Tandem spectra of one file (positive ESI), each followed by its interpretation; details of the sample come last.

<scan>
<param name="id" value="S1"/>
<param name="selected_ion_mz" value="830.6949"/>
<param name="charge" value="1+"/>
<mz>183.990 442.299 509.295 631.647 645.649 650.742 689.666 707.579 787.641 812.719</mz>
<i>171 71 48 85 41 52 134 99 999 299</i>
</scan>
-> Composition C48H97NO7P+; not identified further. A better scan would help confirm this. Retention time: 62.7 min.

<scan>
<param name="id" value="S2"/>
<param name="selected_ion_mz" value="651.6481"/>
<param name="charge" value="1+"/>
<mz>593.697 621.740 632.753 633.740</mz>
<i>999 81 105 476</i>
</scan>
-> Likely inorganic or metal-containing ion. Retention time: 62.7 min.

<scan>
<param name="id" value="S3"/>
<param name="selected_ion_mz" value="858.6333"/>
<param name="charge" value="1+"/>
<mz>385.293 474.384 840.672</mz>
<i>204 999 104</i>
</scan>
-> Composition C51H89NO7P+; not identified further. Likely class: Glycerophospholipids. A better scan would help confirm this. Retention time: 62.8 min.

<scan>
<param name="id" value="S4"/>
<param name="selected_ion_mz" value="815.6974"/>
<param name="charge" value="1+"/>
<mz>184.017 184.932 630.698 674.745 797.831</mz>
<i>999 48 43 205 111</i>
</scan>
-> Ion formula probably C47H96N2O6P+. Retention time: 62.9 min.

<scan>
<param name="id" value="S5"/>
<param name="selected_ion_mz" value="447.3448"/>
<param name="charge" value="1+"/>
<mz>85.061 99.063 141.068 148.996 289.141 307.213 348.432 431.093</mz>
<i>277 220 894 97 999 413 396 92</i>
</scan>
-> Ion formula probably C28H47O4+. A better scan would help confirm this. Much of the strong signal is not assigned to this ion. Retention time: 63.0 min.

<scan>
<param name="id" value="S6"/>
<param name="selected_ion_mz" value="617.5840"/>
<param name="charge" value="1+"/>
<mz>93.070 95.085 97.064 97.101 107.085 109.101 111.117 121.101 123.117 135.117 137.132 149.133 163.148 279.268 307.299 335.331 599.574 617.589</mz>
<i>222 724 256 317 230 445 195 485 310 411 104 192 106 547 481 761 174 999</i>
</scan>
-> Ion formula probably C41H77O3+. A better scan would help confirm this. Retention time: 63.1 min.
Peak assignments: 93.070 = C7H9+ | 95.085 = C7H11+ | 97.064 = C6H9O+ | 97.101 = C7H13+ | 107.085 = C8H11+ | 109.101 = C8H13+ | 111.117 = C8H15+ | 121.101 = C9H13+ | 123.117 = C9H15+ | 135.117 = C10H15+ | 137.132 = C10H17+ | 149.133 = C11H17+ | 163.148 = C12H19+ | 279.268 = C19H35O+ | 307.299 = C21H39O+ | 335.331 = C23H43O+ | 599.574 = C41H75O2+ (loss of H2O) | 617.589 = C41H77O3+ (precursor)

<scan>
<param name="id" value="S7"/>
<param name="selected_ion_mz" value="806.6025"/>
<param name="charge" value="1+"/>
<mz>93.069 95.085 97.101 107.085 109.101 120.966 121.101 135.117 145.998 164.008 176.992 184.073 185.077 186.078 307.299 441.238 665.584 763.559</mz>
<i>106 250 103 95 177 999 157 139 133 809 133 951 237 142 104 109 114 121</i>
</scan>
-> Ion formula probably C45H86NNaO7P+. Likely class: Glycerophospholipids. Retention time: 63.1 min.
Peak assignments: 93.069 = C7H9+ | 95.085 = C7H11+ | 97.101 = C7H13+ | 107.085 = C8H11+ | 109.101 = C8H13+ | 121.101 = C9H13+ | 135.117 = C10H15+ | 145.998 = C2H6NNaO3P+ | 164.008 = C2H8NNaO4P+ | 176.992 = C3H7NaO5P+ | 307.299 = C21H39O+ | 441.238 = C21H39NaO6P+ | 665.584 = C43H78NaO3+ (loss of C2H8NO4P) | 763.559 = C43H81NaO7P+ (loss of C2H5N)

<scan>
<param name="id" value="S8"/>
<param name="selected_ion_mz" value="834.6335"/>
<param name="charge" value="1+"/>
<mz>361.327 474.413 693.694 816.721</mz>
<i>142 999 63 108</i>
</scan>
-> Composition C49H89NO7P+; not identified further. A better scan would help confirm this. Retention time: 63.2 min.

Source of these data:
Species: Homo sapiens
Instrument: LTQ Orbitrap Velos
Run details: material: Calu-3 2B4 cells; method: lipidomics, positive mode; treatment: MERS-CoV delta35 mutant infection; time: 7 hours
Dataset: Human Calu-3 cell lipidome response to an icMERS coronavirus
